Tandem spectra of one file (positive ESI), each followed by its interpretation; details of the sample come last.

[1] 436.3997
57.071;124 (C4H9+)
74.097;1000
87.044;61 (C4H7O2+)
89.060;149
303.339;111
Call: Ion formula probably C24H54NO5+. Likely class: Organooxygen compounds. Confidence 0.87. Elutes at 5.6 min.

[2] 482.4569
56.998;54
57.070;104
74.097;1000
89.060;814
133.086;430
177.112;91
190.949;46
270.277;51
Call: Low-mass fragments fit 133.086 C6H13O3+, 89.060 C4H9O2+. Possible markers: 133.086 (polyethylene glycol unit), 89.060 (polyethylene glycol unit). Elutes at 5.6 min.

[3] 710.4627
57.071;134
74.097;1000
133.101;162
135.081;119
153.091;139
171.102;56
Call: Low-mass fragments fit 171.102 C9H15O3+, 153.091 C9H13O2+, 135.081 C9H11O+, 133.101 C10H13+. Elutes at 5.6 min.

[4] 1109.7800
84.045;194 (C4H6NO+)
86.097;1000 (C5H12N+)
102.055;141 (C4H8NO2+)
130.050;59 (C5H8NO3+)
154.159;51 (C10H20N+)
170.118;48 (C9H16NO2+)
183.114;47 (C9H15N2O2+)
185.164;64 (C10H21N2O+)
199.180;244 (C11H23N2O+)
201.123;187 (C9H17N2O3+)
227.175;265 (C12H23N2O2+)
229.119;107 (C10H17N2O4+)
240.232;69 (C15H30NO+)
245.186;77 (C12H25N2O3+)
328.186;131 (C13H24N6O4+•)
342.203;77 (C16H28N3O5+)
352.248;180
370.259;184 (C20H36NO5+)
395.266;53
441.271;194
465.333;98 (C26H45N2O5+)
483.343;152
554.356;62
578.421;50
596.426;95
685.449;211
695.497;47
1036.686;79
Call: Ion C57H105N8O13+, likely [M+NH4]+ of C57H101N7O13; structure open. Likely class: Peptidomimetics. Confidence 0.89. Elutes at 5.6 min.

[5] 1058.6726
164.068;9
267.169;19 (C12H24N2NaO3+)
320.231;105 (C16H31N3NaO2+)
348.228;9
365.251;44 (C14H33N6O5+)
366.236;20
368.180;16
374.230;32
375.274;19
391.268;159
459.322;12
463.252;69
475.252;10
481.263;114
572.404;25
594.348;80
618.410;17
671.473;69
698.486;10
699.466;9
707.433;87
716.493;17
742.508;102
814.491;75 (C36H69N7NaO12+)
832.503;74
945.586;76
986.689;17
1058.672;1000 (C53H93N7NaO13+ precursor)
Call: Ion C53H93N7NaO13+, likely [M+Na]+ of C53H93N7O13; structure open. Confidence 0.99. Elutes at 5.6 min.
Possible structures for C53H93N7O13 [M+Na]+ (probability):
- 30% Surfactin C, CC(C)CCCCCCCCCC1CC(O)=NC(CCC(=O)O)C(O)=NC(CC(C)C)C(O)=NC(CC(C)C)C(O)=NC(C(C)C)C(O)=NC(CC(=O)O)C(O)=NC(CC(C)C)C(O)=NC(CC(C)C)C(=O)O1
- 10% CC(C)CCCCCCCCCCC1OC(=O)C(CC(C)C)NC(=O)C(CC(C)C)NC(=O)C(CC(=O)O)NC(=O)C(C(C)C)NC(=O)C(CC(C)C)NC(=O)C(CC(C)C)NC(=O)C(CCC(=O)O)NC1=O
- 10% CCCCCCCCCCCCC1CC(=O)NC(CCC(=O)O)C(=O)NC(CC(C)C)C(=O)NC(CC(C)C)C(=O)NC(C(C)C)C(=O)NC(CC(=O)O)C(=O)NC(CC(C)C)C(=O)NC(CC(C)C)C(=O)O1
- 6% CCC(C)CCCCCCCCC1CC(O)=NC(CCC(=O)O)C(O)=NC(CC(C)C)C(O)=NC(CC(C)C)C(O)=NC(C(C)C)C(O)=NC(CC(=O)O)C(O)=NC(CC(C)C)C(O)=NC(CC(C)C)C(=O)O1
- 6% CCC(C)CCCCCCCCC1CC(=O)NC(CCC(=O)O)C(=O)NC(CC(C)C)C(=O)NC(CC(C)C)C(=O)NC(C(C)C)C(=O)NC(CC(=O)O)C(=O)NC(CC(C)C)C(=O)NC(C(C)CC)C(=O)O1
- 38% none of these

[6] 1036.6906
72.081;112 (C4H10N+)
84.045;168 (C4H6NO+)
86.097;1000 (C5H12N+)
102.055;134 (C4H8NO2+)
130.050;68 (C5H8NO3+)
132.102;42 (C6H14NO2+)
154.159;41 (C10H20N+)
183.112;53 (C9H15N2O2+)
185.165;65 (C10H21N2O+)
199.180;245 (C11H23N2O+)
201.123;151 (C9H17N2O3+)
227.175;211 (C12H23N2O2+)
229.118;94 (C10H17N2O4+)
245.185;56
303.332;50
328.186;107 (C13H24N6O4+•)
342.203;64 (C16H28N3O5+)
352.249;169 (C20H34NO4+)
360.211;46
370.259;137 (C20H36NO5+)
395.266;54
441.269;125
465.333;69 (C26H45N2O5+)
483.344;131 (C26H47N2O6+)
596.425;51 (C27H58N5O9+)
685.445;78 (C39H61N2O8+)
Call: Ion C53H94N7O13+, likely [M+H]+ of C53H93N7O13; structure open. Likely class: Peptidomimetics. Confidence 1.00. Elutes at 5.6 min.
Possible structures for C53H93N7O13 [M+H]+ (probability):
- 30% Surfactin C, CC(C)CCCCCCCCCC1CC(O)=NC(CCC(=O)O)C(O)=NC(CC(C)C)C(O)=NC(CC(C)C)C(O)=NC(C(C)C)C(O)=NC(CC(=O)O)C(O)=NC(CC(C)C)C(O)=NC(CC(C)C)C(=O)O1
- 15% CCCCCCCCCCCCC1CC(=O)NC(CCC(=O)O)C(=O)NC(CC(C)C)C(=O)NC(CC(C)C)C(=O)NC(C(C)C)C(=O)NC(CC(=O)O)C(=O)NC(CC(C)C)C(=O)NC(CC(C)C)C(=O)O1
- 7% CC(C)CCCCCCCCCCC1OC(=O)C(CC(C)C)NC(=O)C(CC(C)C)NC(=O)C(CC(=O)O)NC(=O)C(C(C)C)NC(=O)C(CC(C)C)NC(=O)C(CC(C)C)NC(=O)C(CCC(=O)O)NC1=O
- 6% CCC(C)CCCCCCCCC1CC(O)=NC(CCC(=O)O)C(O)=NC(CC(C)C)C(O)=NC(CC(C)C)C(O)=NC(C(C)C)C(O)=NC(CC(=O)O)C(O)=NC(CC(C)C)C(O)=NC(CC(C)C)C(=O)O1
- 5% CCC(C)CCCCCCCCC1CC(=O)NC(CCC(=O)O)C(=O)NC(CC(C)C)C(=O)NC(CC(C)C)C(=O)NC(C(C)C)C(=O)NC(CC(=O)O)C(=O)NC(CC(C)C)C(=O)NC(C(C)CC)C(=O)O1
- 37% none of these

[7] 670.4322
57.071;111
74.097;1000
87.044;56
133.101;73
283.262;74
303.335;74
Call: Low-mass fragments fit 133.101 C10H13+, 87.044 C4H7O2+. Elutes at 5.6 min.

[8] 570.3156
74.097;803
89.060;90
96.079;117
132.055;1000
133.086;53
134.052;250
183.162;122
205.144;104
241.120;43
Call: Low-mass fragments fit 133.086 C6H13O3+, 89.060 C4H9O2+. Elutes at 5.6 min.

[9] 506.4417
57.071;101 (C4H9+)
74.097;1000 (C4H12N+)
171.888;42
218.118;135
218.143;105
481.847;57
Call: Ion formula probably C28H60NO6+. This ion alone may not settle the call. Confidence 0.65. Elutes at 5.6 min.

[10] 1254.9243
87.045;212 (C4H7O2+)
99.081;164 (C6H11O+)
115.076;316 (C6H11O2+)
117.091;1000 (C6H13O2+)
157.123;56 (C9H17O2+)
172.793;46
175.133;225 (C9H19O3+)
490.212;43
Call: [M+NH4]+ of C63H128O22, probably CC(O)COC(C)COC(C)COC(C)COC(C)COC(C)COC(C)COC(C)COC(C)COC(C)COC(C)COC(C)COC(C)COC(C)COC(C)COC(C)COC(C)COC(C)COC(C)COC(C)COC(C)CO. Confidence 0.76. Elutes at 5.7 min.
Possible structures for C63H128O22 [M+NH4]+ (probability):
- 76% CC(O)COC(C)COC(C)COC(C)COC(C)COC(C)COC(C)COC(C)COC(C)COC(C)COC(C)COC(C)COC(C)COC(C)COC(C)COC(C)COC(C)COC(C)COC(C)COC(C)COC(C)CO
- 24% none of these

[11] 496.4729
57.071;115 (C4H9+)
74.097;1000 (C4H12N+)
89.060;329
133.086;172
219.266;101
Call: Ion formula probably C31H62NO3+. Confidence 0.67. Elutes at 5.7 min.

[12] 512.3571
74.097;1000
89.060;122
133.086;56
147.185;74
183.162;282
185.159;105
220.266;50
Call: Low-mass fragments fit 133.086 C6H13O3+, 89.060 C4H9O2+. Elutes at 5.7 min.

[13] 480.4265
57.071;156 (C4H9+)
71.085;58 (C5H11+)
74.097;1000
89.060;68
224.742;127
Call: The ion is C26H58NO6+. Likely class: Organooxygen compounds. This scan alone may not settle the call. Confidence 0.96. Elutes at 5.8 min.

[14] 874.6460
71.086;48 (C5H11+)
87.045;55 (C4H7O2+)
89.060;174 (C4H9O2+)
133.086;94 (C6H13O3+)
217.247;205
303.331;53
311.295;1000 (C20H39O2+)
Call: Ion C44H92NO15+, likely [M+NH4]+ of C44H88O15; structure open. Confidence 0.85. Elutes at 5.8 min.
Possible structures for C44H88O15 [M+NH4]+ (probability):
- 22% CCCCCCCCCCCCCCCCCC(=O)OCCOCCOCCOCCOCCOCCOCCOCCOCCOCCOCCOCCOCCO (in silico)
- 78% none of these

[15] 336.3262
55.055;422 (C4H7+)
57.071;354 (C4H9+)
67.055;538 (C5H7+)
69.071;932 (C5H9+)
71.086;230 (C5H11+)
81.070;892 (C6H9+)
83.086;801 (C6H11+)
93.070;203 (C7H9+)
95.086;1000 (C7H11+)
97.065;130 (C6H9O+)
97.102;647 (C7H13+)
107.086;199 (C8H11+)
109.102;603 (C8H13+)
111.081;122 (C7H11O+)
111.117;243 (C8H15+)
114.092;165 (C6H12NO+)
119.086;155 (C9H11+)
121.101;294 (C9H13+)
123.117;333 (C9H15+)
133.101;154 (C10H13+)
135.117;296 (C10H15+)
137.133;145 (C10H17+ (loss of C12H25NO))
147.117;141 (C11H15+ (loss of C11H27NO))
149.132;163 (C11H17+ (loss of C11H25NO))
161.132;138 (C12H17+ (loss of C10H25NO))
301.289;251 (C22H37+ (loss of H2O + NH3))
319.300;598 (C22H39O+ (loss of NH3))
336.327;243 (C22H42NO+ precursor)
Call: A weak lead: FA 22:2 amide, C22H41NO, [M+H]+. Confidence 0.61. Elutes at 5.8 min.

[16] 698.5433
59.050;116 (C3H7O+)
89.060;153 (C4H9O2+)
133.086;70 (C6H13O3+)
311.294;1000 (C20H39O2+)
Call: [M+NH4]+ of C36H72O11; probably CCCCCCCCCCCCCCCCCC(=O)OCCOCCOCCOCCOCCOCCOCCOCCOCCO or a near isomer. Likely class: Fatty Acyls. Confidence 0.72. Elutes at 5.8 min.
Possible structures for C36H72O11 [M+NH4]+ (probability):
- 72% CCCCCCCCCCCCCCCCCC(=O)OCCOCCOCCOCCOCCOCCOCCOCCOCCO
- 28% none of these

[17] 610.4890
57.070;94 (C4H9+)
74.097;89
89.060;100
219.904;122
282.277;71
311.295;1000 (C20H39O2+)
457.348;79
Call: Ion formula probably C32H68NO9+. This spectrum alone may not be enough to confirm it. Confidence 0.52. Elutes at 5.8 min.
Possible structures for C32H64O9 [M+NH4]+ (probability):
- 32% CCCCCCCCCCCCCCCCCCOCCOCCOCCOCCOCCOCCOCC(=O)O
- 68% none of these

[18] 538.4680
57.071;113 (C4H9+)
74.097;1000
217.993;285
303.327;117
369.170;59
500.827;50
Call: Ion formula probably C29H64NO7+. This scan alone may not settle the call. Confidence 0.79. Elutes at 5.9 min.

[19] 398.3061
130.065;68 (C9H8N+)
158.060;1000 (C10H8NO+)
159.068;285 (C10H9NO+•)
398.304;138 (C26H40NO2+ precursor)
Call: Ion formula probably C26H40NO2+. Confidence 0.60. Elutes at 5.9 min.
Possible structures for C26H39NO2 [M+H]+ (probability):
- 5% CCCCCCCCCCCCCCCC(=O)OCc1ccc2cccnc2c1 (in silico)
- 5% quinolin-4-ylmethyl hexadecanoate, CCCCCCCCCCCCCCCC(=O)OCc1ccnc2ccccc12
- 90% none of these

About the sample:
Organism or sample type: Bacillus subtilis
Sample: treatment: sulfamethoxazole
Title: ChemProp2-Xenobiotic Metabolism
